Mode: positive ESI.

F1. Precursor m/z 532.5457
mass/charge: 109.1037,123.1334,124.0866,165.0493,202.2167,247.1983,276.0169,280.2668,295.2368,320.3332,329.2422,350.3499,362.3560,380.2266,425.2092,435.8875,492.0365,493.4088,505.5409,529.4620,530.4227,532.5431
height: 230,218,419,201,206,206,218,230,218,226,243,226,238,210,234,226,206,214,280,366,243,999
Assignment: Best ion formula, uncertain: C36H70NO+. Some main peaks are unassigned, so the spectrum may be mixed. tR 10.4 min.

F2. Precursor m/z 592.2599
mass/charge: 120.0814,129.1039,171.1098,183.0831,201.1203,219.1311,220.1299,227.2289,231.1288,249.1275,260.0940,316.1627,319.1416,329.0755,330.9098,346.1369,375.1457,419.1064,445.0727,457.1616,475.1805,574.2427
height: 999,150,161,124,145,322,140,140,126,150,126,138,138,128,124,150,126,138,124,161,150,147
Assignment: By mass alone: 120.0814 C8H10N+. No formula scored well. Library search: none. tR 3.5 min.

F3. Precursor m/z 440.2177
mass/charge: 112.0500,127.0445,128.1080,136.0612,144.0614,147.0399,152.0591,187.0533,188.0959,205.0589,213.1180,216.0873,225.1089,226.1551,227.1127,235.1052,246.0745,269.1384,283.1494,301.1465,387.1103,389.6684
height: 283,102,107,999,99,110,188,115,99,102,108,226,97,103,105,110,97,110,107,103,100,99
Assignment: By mass alone: 112.0500 C4H6N3O+. No formula scored well. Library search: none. tR 2.6 min.

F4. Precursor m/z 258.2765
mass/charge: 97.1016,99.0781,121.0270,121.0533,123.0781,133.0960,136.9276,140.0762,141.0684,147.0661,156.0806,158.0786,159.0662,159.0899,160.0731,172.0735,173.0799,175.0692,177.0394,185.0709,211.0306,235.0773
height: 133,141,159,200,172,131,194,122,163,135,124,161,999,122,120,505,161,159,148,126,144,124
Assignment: No formula scored well. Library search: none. tR 5.4 min.

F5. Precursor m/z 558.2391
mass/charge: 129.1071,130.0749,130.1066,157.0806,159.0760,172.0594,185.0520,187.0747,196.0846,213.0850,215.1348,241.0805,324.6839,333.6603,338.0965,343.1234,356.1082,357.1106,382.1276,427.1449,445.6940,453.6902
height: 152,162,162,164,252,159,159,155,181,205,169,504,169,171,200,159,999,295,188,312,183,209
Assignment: By mass alone: 159.0760 C6H11N2O3+. No formula scored well. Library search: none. tR 3.0 min.

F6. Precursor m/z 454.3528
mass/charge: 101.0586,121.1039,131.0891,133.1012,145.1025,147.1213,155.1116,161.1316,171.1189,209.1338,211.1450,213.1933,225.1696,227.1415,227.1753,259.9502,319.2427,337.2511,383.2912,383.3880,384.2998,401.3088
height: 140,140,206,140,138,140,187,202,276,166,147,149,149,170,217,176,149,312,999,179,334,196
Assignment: Best ion formula, uncertain: C26H48NO5+. Some main peaks are unassigned, so the spectrum may be mixed. tR 6.0 min.

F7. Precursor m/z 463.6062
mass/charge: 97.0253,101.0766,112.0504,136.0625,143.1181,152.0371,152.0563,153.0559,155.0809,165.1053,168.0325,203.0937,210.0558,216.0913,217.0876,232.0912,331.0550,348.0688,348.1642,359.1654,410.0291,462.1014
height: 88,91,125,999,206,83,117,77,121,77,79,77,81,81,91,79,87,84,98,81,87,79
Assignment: By mass alone: 143.1181 C7H15N2O+. No formula scored well. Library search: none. tR 2.5 min.

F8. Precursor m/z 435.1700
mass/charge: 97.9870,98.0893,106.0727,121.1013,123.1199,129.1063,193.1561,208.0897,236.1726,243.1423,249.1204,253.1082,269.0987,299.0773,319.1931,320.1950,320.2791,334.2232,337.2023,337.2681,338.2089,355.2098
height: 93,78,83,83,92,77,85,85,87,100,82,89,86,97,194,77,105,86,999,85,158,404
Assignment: By mass alone: 121.1013 C9H13+. No formula scored well. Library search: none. tR 5.3 min.

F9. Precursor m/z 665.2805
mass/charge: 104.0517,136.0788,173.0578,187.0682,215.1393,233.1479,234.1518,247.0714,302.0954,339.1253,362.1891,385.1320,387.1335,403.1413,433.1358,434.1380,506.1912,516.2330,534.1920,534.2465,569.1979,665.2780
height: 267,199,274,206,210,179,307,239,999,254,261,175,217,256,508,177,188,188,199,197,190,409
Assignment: No formula scored well. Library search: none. tR 2.9 min.

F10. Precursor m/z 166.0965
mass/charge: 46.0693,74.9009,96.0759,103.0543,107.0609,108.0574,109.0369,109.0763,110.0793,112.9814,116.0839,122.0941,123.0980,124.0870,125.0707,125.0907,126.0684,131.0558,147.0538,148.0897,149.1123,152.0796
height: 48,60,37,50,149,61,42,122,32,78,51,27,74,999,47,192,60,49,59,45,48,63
annotation: -,-,-,-,C6H7N2+ (C2H5NO lost),-,-,C6H9N2+ (C2H3NO lost),-,-,-,-,-,C6H10N3+ (C2H2O lost),C6H9N2O+ (C2H3N lost),-,-,-,-,-,-,-
Assignment: Best ion formula, uncertain: C8H12N3O+. A better scan would help confirm this. Estimated probability 0.73. tR 9.9 min.

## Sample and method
Source given for the study: Pseudomonas aeruginosa group
MS platform: maXis
Health: cystic fibrosis
Material: sputum culture in artificial CF medium
Setting: pH 85
Title: WinCF pH Experiments
